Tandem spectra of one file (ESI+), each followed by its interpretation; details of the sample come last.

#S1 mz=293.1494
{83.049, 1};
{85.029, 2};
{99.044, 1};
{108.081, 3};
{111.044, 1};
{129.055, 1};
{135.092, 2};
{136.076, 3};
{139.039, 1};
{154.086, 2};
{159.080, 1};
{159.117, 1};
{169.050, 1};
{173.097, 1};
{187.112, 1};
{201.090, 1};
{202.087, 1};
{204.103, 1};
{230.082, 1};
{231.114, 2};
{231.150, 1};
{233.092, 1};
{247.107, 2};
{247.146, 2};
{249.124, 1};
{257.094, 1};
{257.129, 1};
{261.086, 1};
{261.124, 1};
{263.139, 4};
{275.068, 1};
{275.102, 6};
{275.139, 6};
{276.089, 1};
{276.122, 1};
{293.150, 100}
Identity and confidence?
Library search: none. No formula scored well. Low-mass fragments fit 159.117 C12H15+, 154.086 C8H12NO2+, 139.039 C7H7O3+, 136.076 C8H10NO+, 135.092 C8H11N2+, 129.055 C6H9O3+, 111.044 C6H7O2+, 108.081 C7H10N+, 99.044 C5H7O2+, 85.029 C4H5O2+, 83.049 C5H7O+. RT 142 s.

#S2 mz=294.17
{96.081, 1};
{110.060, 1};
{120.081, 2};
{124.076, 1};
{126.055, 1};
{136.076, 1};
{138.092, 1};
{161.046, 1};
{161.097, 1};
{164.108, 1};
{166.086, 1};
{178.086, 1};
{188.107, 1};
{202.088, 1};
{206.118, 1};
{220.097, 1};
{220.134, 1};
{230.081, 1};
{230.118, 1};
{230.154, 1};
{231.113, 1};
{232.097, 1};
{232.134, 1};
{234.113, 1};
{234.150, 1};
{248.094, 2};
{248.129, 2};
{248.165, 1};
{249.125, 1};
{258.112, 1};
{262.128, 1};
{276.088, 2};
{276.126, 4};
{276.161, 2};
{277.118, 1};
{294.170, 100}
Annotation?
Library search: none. No formula scored well. Low-mass fragments fit 164.108 C10H14NO+, 138.092 C8H12NO+, 126.055 C6H8NO2+, 124.076 C7H10NO+, 120.081 C8H10N+, 110.060 C6H8NO+, 96.081 C6H10N+. RT 143 s.

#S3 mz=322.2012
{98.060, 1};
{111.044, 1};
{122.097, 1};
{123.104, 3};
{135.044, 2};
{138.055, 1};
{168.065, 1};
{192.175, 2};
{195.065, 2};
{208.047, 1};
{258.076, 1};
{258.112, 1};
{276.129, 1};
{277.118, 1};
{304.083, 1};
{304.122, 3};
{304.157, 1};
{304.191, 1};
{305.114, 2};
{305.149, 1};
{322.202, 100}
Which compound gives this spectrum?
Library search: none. No formula scored well. Low-mass fragments fit 138.055 C7H8NO2+, 122.097 C8H12N+, 111.044 C6H7O2+, 98.060 C5H8NO+. RT 143 s.

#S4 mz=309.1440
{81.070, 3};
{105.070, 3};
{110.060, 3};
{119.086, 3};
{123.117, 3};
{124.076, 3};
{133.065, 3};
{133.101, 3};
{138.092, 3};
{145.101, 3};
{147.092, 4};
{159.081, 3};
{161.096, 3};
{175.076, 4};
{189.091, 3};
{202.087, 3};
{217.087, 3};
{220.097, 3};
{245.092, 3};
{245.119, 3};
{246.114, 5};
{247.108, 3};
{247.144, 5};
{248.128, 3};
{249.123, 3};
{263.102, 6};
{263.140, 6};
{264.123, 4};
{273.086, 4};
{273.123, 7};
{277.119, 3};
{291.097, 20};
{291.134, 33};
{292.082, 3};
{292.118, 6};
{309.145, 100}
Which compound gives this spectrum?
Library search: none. No formula scored well. Low-mass fragments fit 147.092 C9H11N2+, 138.092 C8H12NO+, 133.101 C10H13+, 123.117 C9H15+, 119.086 C9H11+, 110.060 C6H8NO+, 105.070 C8H9+, 81.070 C6H9+. RT 144 s.

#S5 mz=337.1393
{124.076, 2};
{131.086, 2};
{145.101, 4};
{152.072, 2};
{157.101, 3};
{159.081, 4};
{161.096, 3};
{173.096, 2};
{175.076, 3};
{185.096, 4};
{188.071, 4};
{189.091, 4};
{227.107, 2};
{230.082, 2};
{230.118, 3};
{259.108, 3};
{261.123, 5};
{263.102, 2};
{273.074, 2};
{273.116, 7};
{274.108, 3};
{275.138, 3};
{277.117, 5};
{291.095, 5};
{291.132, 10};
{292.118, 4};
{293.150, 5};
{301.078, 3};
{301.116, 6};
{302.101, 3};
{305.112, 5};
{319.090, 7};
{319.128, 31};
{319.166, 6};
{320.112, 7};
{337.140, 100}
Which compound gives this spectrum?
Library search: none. No formula scored well. Low-mass fragments fit 131.086 C10H11+, 124.076 C7H10NO+. RT 145 s.

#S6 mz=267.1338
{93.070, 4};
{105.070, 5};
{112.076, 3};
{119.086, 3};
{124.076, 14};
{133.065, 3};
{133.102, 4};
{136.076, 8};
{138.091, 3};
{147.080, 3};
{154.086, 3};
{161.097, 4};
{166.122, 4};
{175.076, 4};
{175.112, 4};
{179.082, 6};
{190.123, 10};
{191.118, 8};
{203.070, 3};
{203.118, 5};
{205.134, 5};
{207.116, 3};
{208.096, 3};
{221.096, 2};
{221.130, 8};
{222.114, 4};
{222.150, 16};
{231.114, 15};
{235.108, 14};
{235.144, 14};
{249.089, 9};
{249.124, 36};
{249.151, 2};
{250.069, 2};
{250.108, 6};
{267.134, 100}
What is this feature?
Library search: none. No formula scored well. Low-mass fragments fit 138.091 C8H12NO+, 136.076 C8H10NO+, 133.102 C10H13+, 124.076 C7H10NO+, 119.086 C9H11+, 112.076 C6H10NO+, 105.070 C8H9+, 93.070 C7H9+. RT 147 s.

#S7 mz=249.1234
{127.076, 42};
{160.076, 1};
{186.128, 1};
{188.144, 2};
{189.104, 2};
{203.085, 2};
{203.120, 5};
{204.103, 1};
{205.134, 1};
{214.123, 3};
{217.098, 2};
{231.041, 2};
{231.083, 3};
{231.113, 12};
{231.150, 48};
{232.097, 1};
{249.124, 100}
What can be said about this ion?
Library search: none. No formula scored well. Low-mass fragments fit 127.076 C7H11O2+. RT 147 s.

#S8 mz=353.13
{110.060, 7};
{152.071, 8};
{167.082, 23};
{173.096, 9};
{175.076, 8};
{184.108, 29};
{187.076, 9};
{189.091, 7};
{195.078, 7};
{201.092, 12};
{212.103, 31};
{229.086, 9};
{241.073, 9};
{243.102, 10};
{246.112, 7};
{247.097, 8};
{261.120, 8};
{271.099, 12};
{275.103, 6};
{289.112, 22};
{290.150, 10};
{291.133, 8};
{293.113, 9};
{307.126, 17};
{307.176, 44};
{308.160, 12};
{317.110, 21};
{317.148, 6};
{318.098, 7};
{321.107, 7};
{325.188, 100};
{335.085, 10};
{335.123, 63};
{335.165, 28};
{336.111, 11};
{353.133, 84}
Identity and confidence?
Reads as calcium adduct ion (CaC16H26N2O2Cl+). A better scan would help confirm this. Estimated probability 0.69. RT 148 s.

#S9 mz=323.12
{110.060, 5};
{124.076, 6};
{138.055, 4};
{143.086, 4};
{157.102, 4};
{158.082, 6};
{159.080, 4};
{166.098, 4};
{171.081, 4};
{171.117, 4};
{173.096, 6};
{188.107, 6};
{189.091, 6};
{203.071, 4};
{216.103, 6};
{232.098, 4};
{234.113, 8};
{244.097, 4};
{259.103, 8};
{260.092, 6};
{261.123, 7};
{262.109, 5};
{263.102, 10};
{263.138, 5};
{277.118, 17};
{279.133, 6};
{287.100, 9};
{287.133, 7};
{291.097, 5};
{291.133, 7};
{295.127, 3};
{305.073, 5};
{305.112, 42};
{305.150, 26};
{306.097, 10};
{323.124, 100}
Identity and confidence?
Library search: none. No formula scored well. Low-mass fragments fit 171.117 C13H15+, 158.082 C7H12NO3+, 143.086 C11H11+, 124.076 C7H10NO+, 110.060 C6H8NO+. RT 149 s.

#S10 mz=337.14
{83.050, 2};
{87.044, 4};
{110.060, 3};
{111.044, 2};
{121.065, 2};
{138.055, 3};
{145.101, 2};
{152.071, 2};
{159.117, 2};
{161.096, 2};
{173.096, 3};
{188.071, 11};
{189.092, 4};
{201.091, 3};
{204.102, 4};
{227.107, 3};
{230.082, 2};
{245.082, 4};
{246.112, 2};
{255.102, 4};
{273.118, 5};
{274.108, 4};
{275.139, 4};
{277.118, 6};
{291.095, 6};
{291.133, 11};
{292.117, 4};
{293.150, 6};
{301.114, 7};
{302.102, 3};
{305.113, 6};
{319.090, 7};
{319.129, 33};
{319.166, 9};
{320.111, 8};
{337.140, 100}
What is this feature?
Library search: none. No formula scored well. Low-mass fragments fit 159.117 C12H15+, 152.071 C8H10NO2+, 138.055 C7H8NO2+, 121.065 C8H9O+, 111.044 C6H7O2+, 87.044 C4H7O2+, 83.050 C5H7O+. RT 152 s.

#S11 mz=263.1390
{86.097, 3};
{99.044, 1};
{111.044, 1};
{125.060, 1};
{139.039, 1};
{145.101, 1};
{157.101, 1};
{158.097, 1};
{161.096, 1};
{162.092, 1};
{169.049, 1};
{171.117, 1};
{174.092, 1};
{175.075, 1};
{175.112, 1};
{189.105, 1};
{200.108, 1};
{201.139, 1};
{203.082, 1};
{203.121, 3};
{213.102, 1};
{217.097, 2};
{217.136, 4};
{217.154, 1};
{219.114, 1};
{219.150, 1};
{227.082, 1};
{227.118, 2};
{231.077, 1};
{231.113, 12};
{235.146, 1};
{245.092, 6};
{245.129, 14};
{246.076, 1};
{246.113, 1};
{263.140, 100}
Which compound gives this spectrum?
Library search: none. No formula scored well. Low-mass fragments fit 125.060 C7H9O2+, 86.097 C5H12N+. RT 153 s.

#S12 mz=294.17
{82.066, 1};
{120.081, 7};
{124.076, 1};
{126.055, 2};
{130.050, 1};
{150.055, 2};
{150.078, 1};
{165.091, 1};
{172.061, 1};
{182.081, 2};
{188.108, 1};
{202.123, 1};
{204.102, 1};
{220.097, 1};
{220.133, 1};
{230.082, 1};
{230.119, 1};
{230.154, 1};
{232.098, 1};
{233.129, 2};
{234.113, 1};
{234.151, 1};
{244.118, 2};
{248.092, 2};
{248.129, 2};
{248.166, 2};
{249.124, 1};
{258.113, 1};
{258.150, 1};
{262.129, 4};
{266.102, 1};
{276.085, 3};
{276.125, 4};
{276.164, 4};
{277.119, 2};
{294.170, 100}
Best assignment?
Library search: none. No formula scored well. Low-mass fragments fit 130.050 C5H8NO3+, 126.055 C6H8NO2+, 124.076 C7H10NO+, 120.081 C8H10N+, 82.066 C5H8N+. RT 154 s.

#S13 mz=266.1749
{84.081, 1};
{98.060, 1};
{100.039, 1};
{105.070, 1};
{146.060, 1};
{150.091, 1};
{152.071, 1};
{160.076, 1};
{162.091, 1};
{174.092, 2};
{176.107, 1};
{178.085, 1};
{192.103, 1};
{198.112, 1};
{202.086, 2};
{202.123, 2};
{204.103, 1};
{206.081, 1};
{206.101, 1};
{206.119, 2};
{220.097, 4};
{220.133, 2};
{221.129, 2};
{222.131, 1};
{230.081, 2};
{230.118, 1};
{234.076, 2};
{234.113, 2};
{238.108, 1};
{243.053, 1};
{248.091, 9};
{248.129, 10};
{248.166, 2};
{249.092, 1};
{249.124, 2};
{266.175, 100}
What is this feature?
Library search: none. No formula scored well. Low-mass fragments fit 152.071 C8H10NO2+, 105.070 C8H9+, 100.039 C4H6NO2+, 84.081 C5H10N+. RT 154 s.

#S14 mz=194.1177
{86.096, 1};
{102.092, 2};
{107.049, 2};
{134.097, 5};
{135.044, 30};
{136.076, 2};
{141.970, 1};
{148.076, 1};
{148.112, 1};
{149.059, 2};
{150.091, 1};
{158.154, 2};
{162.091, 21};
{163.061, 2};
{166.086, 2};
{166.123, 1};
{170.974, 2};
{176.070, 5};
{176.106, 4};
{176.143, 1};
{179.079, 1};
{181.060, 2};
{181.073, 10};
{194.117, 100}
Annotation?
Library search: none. No formula scored well. Low-mass fragments fit 134.097 C9H12N+, 107.049 C7H7O+, 102.092 C5H12NO+. RT 155 s.

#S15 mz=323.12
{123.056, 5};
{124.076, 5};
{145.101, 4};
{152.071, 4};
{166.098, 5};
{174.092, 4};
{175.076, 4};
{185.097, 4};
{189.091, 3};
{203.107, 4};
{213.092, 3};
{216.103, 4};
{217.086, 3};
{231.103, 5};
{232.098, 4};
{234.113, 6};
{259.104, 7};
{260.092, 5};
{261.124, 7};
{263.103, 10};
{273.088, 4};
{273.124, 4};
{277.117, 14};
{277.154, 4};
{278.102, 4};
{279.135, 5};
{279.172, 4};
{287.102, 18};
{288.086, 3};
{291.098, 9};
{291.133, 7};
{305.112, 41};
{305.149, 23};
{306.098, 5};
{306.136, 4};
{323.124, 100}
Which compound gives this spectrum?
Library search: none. No formula scored well. Low-mass fragments fit 152.071 C8H10NO2+, 124.076 C7H10NO+, 123.056 C6H7N2O+. RT 156 s.

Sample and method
Source given for the study: environmental samples
Acquired on: Q Exactive
Study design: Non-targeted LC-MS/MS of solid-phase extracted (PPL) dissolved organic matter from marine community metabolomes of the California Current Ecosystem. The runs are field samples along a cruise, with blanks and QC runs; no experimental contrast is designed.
Sample: method: C18 reverse phase, positive ESI, Q Exactive; latitude and longitude as deposited: 34.85 N, 121.53 W; material: seawater dissolved organic matter; extract: PPL solid-phase extraction, methanol elution
Study: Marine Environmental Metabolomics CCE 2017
